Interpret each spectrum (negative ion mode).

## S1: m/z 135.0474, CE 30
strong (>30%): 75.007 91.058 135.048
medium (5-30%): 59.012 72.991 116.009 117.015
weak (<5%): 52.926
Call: Mass differences fit CO2 to 91.058. Low-mass fragments fit 59.012 C2H3O2-. Formula: undetermined. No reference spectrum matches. The spectrum may be mixed. RT = 9.8 min

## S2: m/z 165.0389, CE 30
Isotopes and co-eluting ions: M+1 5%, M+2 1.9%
strong (>30%): 75.007 [C2H3O3-] 165.039 [C5H9O6- (precursor)]
medium (5-30%): 59.012 [C2H3O2- acetate or sugar cross-ring ion] 129.018 [C5H5O4-] 147.028 [C5H7O5-]
weak (<5%): 57.033 [C3H5O-] 71.012 72.991 85.028 87.007 [C3H3O3-] 96.968
Call: [M-H]- of C5H10O6, probably Xylonic acid, O=C(O)C(O)C(O)C(O)CO. Confidence 0.78. RT = 9.8 min.
Structure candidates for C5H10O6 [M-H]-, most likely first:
Xylonic acid, O=C(O)C(O)C(O)C(O)CO 0.78
other 0.22

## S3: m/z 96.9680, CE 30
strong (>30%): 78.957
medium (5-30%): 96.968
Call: Reads as inorganic or metal-containing ion. Confidence 0.65. RT = 9.8 min

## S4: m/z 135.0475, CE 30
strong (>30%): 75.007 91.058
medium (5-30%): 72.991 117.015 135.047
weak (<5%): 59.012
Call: Mass differences fit CO2 to 91.058. Formula: undetermined. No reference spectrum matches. The spectrum may be mixed. RT = 9.9 min

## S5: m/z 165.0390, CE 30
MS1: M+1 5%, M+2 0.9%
strong (>30%): 75.007 [C2H3O3-] 165.039 [C5H9O6- (precursor)]
medium (5-30%): 59.012 [C2H3O2- acetate or sugar cross-ring ion] 87.007 [C3H3O3-] 129.018 [C5H5O4-] 147.028 [C5H7O5-]
weak (<5%): 57.033 [C3H5O-] 71.012 72.992 [C2HO3-] 85.028 89.023 96.968 101.023 111.007
Call: [M-H]- of C5H10O6, probably Xylonic acid, O=C(O)C(O)C(O)C(O)CO. Confidence 0.78. RT = 9.9 min.
Structure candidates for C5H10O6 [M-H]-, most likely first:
Xylonic acid, O=C(O)C(O)C(O)C(O)CO 0.78
other 0.22

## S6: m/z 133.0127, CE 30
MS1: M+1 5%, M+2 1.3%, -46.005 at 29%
strong (>30%): 71.012 [C3H3O2-] 115.002 [C4H3O4-]
medium (5-30%): 111.963
Call: Tentative composition C4H5O5-. Confidence 0.55. RT = 9.9 min

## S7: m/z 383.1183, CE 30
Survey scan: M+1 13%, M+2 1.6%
strong (>30%): 191.055 [C7H11O6-]
weak (<5%): 67.096 90.084 109.958 198.168 274.161
Call: Tentative composition C14H23O12-. This scan alone may not settle the call. Confidence 0.86. RT = 9.9 min

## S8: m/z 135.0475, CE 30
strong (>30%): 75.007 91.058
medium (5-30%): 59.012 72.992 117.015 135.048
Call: Mass differences fit CO2 to 91.058. Low-mass fragments fit 59.012 C2H3O2-. Formula: undetermined. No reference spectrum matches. The spectrum may be mixed. RT = 9.9 min

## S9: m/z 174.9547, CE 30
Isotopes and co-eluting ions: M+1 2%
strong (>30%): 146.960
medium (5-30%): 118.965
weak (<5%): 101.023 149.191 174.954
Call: Reads as inorganic or metal-containing ion. This scan alone may not settle the call. Confidence 0.78. RT = 9.9 min

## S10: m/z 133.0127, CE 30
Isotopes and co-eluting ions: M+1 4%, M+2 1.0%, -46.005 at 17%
strong (>30%): 71.012 [C3H3O2-] 115.002 [C4H3O4-]
medium (5-30%): 67.045 82.021 133.013 [C4H5O5- (precursor)]
Call: Tentative composition C4H5O5-. Confidence 0.54. RT = 10.0 min

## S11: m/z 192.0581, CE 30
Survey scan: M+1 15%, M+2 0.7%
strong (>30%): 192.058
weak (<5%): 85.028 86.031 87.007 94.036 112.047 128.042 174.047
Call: The ion is C7H11O6-. What was isolated is the M+1 isotope of that ion. RT = 10.0 min

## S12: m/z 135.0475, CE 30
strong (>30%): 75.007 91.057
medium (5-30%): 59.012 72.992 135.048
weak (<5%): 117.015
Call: Mass differences fit CO2 to 91.057. Low-mass fragments fit 59.012 C2H3O2-. Formula: undetermined. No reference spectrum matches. The spectrum may be mixed. RT = 10.0 min

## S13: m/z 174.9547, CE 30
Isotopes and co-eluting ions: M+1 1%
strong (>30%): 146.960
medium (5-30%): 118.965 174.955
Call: Reads as inorganic or metal-containing ion. This scan alone may not settle the call. Confidence 0.77. RT = 10.0 min

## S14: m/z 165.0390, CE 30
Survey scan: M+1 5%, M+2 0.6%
strong (>30%): 75.007 [C2H3O3-] 165.039 [C5H9O6- (precursor)]
medium (5-30%): 59.012 [C2H3O2- acetate or sugar cross-ring ion] 87.007 [C3H3O3-] 96.968 129.018 [C5H5O4-] 147.028 [C5H7O5-]
weak (<5%): 57.033 71.012 72.992 [C2HO3-] 85.028 101.023
Call: [M-H]- of C5H10O6, probably Xylonic acid, O=C(O)C(O)C(O)C(O)CO. Confidence 0.78. RT = 10.0 min.
Structure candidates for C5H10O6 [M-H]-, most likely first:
Xylonic acid, O=C(O)C(O)C(O)C(O)CO 0.78
other 0.22

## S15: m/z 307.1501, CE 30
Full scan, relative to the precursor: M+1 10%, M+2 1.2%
strong (>30%): 145.097 [C6H13N2O2- (*NCCCCC(N)C(=O)O)]
medium (5-30%): 101.023 [C4H5O3-] 187.107 [C8H15N2O3- (*C(=O)CNCCCCC(N)C(=O)O)] 217.118 [C9H17N2O4- (*C(O)C(=O)CNCCCCC(N)C(=O)O)] 307.150 [C12H23N2O7- (precursor)]
Call: [M-H]- of C12H24N2O7, probably fructosyl-lysine, NC(CCCCNCC(=O)C(O)C(O)C(O)CO)C(=O)O. Likely class: Carboxylic acids and derivatives. Confidence 0.85. RT = 10.0 min.
Structure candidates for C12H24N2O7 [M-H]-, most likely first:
fructosyl-lysine, NC(CCCCNCC(=O)C(O)C(O)C(O)CO)C(=O)O 0.85
other 0.15

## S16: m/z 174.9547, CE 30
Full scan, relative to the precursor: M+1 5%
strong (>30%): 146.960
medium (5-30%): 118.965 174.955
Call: Reads as inorganic or metal-containing ion. This scan alone may not settle the call. Confidence 0.78. RT = 10.0 min

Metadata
Instrument: Thermo Q Exactive Plus Orbitrap
This injection: run type: pooled QC; method: HILIC, negative mode; material: Jejunum
Study: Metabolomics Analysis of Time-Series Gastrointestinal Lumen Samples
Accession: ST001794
